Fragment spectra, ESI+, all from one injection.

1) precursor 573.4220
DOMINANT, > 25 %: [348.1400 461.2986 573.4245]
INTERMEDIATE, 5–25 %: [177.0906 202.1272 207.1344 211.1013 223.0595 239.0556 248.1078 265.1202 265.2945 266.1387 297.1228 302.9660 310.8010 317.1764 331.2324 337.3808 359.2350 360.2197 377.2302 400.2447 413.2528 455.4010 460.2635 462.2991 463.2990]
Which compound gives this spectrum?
Ion formula probably C32H58N2NaO5+. Another ion of the same compound would help confirm this. Eluted at 9.9 min.

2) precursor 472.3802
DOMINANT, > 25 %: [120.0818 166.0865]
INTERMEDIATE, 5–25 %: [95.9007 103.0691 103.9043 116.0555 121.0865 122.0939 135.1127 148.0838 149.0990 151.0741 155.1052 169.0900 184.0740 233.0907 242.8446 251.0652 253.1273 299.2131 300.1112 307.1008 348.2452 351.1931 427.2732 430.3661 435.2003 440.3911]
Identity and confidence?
Fragment formulas: 166.0865 C9H12NO2+, 120.0818 C8H10N+. Ion formula probably C30H50NO3+. Eluted at 9.9 min.

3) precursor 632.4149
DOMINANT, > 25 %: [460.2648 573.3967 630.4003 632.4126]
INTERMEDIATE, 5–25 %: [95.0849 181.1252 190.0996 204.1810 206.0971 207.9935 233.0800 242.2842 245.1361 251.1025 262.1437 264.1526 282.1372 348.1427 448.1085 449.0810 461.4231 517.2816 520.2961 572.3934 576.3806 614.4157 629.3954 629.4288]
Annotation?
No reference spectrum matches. Formula candidates: C29H63NO11P+ (score 0.10, explains 77%). Neutral losses: C2H4O2 to 572.3934. Eluted at 8.9 min.

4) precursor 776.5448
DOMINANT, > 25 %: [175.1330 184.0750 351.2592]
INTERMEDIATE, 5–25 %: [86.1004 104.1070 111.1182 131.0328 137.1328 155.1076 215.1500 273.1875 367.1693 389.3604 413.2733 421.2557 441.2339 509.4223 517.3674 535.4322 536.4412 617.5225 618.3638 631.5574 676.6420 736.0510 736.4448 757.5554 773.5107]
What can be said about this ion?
A weak lead: PS 35:1, C41H78NO10P, [M+H]+. Eluted at 9.8 min.

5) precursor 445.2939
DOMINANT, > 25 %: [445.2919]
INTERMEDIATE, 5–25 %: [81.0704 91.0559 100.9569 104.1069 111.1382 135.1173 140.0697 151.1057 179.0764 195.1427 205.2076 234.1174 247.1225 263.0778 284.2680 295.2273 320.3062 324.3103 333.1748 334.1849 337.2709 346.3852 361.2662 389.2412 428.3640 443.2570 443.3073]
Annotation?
Ion formula probably C25H42NaO5+. Another ion of the same compound would help confirm this. Eluted at 9.0 min.

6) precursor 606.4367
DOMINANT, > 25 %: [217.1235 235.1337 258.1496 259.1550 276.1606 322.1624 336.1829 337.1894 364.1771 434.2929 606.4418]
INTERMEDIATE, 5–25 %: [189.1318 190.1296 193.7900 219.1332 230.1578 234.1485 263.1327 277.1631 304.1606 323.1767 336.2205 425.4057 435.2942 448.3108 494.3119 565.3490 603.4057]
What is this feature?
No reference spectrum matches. Formula candidates: C32H64NO7S+ (score 0.08, explains 84%). Eluted at 9.9 min.

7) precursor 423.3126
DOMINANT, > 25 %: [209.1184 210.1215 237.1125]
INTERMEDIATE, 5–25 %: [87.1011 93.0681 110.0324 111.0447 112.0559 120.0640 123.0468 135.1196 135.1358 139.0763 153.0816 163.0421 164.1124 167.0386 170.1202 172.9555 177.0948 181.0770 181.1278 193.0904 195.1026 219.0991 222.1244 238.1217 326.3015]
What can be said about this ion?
Fragment formulas: 237.1125 C13H17O4+, 209.1184 C12H17O3+, 195.1026 C11H15O3+, 139.0763 C8H11O2+, 111.0447 C6H7O2+. Ion formula probably C25H43O5+. Much of the strong signal is not assigned to this ion. Eluted at 9.0 min.

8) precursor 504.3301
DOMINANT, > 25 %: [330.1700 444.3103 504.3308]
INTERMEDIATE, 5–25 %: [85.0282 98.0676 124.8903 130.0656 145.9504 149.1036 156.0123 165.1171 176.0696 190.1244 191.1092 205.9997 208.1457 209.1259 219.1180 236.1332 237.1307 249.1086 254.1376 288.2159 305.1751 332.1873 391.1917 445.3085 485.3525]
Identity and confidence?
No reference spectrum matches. Formula: undetermined. Neutral losses: C2H4O2 to 444.3103. Low-mass fragments fit 130.0656 C9H8N+, 85.0282 C4H5O2+. Eluted at 8.8 min.

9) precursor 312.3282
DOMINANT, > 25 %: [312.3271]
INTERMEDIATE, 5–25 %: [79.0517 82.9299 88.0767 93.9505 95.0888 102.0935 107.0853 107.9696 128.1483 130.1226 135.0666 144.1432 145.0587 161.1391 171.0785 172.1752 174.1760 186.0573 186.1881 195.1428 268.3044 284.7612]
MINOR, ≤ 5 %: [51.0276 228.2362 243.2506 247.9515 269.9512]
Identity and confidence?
Ion formula probably C20H42NO+. This scan alone may not settle the call. Eluted at 9.9 min.

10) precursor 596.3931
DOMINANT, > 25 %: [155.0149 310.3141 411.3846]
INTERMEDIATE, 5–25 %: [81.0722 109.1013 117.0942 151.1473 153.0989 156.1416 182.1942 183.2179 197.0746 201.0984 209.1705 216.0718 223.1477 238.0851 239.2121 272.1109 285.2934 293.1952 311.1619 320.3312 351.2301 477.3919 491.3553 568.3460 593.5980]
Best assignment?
Ion formula probably C29H59NO9P+. Eluted at 9.2 min.

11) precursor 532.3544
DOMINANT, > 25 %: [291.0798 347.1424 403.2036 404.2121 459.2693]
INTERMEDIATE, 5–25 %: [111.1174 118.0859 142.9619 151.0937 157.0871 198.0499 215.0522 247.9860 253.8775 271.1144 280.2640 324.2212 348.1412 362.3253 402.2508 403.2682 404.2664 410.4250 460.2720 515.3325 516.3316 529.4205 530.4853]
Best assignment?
Ion formula probably C33H46N3O3+. This scan alone may not settle the call. Eluted at 9.6 min.

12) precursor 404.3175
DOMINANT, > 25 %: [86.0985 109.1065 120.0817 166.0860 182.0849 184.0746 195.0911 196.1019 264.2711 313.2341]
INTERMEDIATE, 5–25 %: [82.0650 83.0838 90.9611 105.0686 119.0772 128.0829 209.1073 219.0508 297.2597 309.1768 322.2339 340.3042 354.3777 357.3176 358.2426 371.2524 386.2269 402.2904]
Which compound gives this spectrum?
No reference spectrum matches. Formula: undetermined. Low-mass fragments fit 120.0817 C8H10N+, 82.0650 C5H8N+. Eluted at 8.8 min.

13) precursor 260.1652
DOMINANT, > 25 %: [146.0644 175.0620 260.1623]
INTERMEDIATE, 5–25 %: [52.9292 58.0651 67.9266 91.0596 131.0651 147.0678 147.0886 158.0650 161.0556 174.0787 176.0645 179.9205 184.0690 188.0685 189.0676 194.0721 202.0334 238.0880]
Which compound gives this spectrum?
Likely formula C16H21NO2 ([M+H]+, ion C16H22NO2+). Much of the strong signal is not assigned to this ion. Eluted at 9.4 min.

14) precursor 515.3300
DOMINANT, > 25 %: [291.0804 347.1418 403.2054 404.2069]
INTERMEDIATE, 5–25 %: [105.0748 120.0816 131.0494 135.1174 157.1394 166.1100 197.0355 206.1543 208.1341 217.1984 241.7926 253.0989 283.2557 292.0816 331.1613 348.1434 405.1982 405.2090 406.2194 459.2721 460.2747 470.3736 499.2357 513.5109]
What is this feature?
Fragment formulas: 403.2054 C23H32O4P+, 347.1418 C19H24O4P+, 291.0804 C15H16O4P+. Likely formula C31H47O4P ([M+H]+, ion C31H48O4P+). Eluted at 9.5 min.
Chance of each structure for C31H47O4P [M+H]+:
  CC(=O)CP(=O)(Oc1ccc(C(C)(C)C)cc1C(C)(C)C)Oc1ccc(C(C)(C)C)cc1C(C)(C)C (in silico) (6%)
  CC(C)(C)c1cc2c(c(C(C)(C)C)c1)OP(=O)(O)Oc1c(cc(C(C)(C)C)cc1C(C)(C)C)CCC2 (6%)
  not listed (88%)

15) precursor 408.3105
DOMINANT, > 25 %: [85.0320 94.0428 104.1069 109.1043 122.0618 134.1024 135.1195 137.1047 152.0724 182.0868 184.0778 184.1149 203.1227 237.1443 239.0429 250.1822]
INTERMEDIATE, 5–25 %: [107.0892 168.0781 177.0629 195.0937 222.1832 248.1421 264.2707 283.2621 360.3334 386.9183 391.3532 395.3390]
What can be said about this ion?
Assigned ions: 283.2621 C18H35O2+, 264.2707 C18H34N+, 250.1822 C15H24NO2+, 104.1069 C5H14NO+. Ion formula probably C24H42NO4+. Eluted at 9.0 min.

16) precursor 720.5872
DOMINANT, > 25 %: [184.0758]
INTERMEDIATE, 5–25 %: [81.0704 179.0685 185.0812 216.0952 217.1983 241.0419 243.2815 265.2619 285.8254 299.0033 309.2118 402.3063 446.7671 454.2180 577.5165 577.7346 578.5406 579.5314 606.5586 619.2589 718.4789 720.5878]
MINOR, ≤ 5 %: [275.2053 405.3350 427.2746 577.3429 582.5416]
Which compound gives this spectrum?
Ion formula probably C40H83NO7P+. Eluted at 8.8 min.

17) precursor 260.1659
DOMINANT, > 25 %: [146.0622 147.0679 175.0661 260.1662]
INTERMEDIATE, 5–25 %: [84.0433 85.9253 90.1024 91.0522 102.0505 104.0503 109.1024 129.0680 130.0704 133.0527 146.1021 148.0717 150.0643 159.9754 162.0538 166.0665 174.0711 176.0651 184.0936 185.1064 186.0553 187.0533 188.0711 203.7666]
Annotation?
Assigned ions: 188.0711 C11H10NO2+, 162.0538 C9H8NO2+, 104.0503 C7H6N+, 84.0433 C4H6NO+. The ion is C16H22NO2+. Much of the strong signal is not assigned to this ion. Eluted at 9.9 min.

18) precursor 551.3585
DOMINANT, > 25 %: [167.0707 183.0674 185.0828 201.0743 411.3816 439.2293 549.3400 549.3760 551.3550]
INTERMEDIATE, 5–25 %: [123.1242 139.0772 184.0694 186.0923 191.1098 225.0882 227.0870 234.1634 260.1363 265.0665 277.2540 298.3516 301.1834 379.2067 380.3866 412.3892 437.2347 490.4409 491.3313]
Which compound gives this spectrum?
Ion formula probably C29H52NaO8+. This scan alone may not settle the call. Eluted at 9.5 min.

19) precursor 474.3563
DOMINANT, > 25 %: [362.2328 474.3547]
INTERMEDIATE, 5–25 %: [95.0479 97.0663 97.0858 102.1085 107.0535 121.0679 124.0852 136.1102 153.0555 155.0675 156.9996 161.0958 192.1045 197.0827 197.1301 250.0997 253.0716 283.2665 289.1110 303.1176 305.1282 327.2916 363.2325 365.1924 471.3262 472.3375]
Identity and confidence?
Ion formula probably C29H48NO4+. This scan alone may not settle the call. Eluted at 9.7 min.

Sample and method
MS platform: maXis
Run type: blank
Project: CF Strains ASM Media
MassIVE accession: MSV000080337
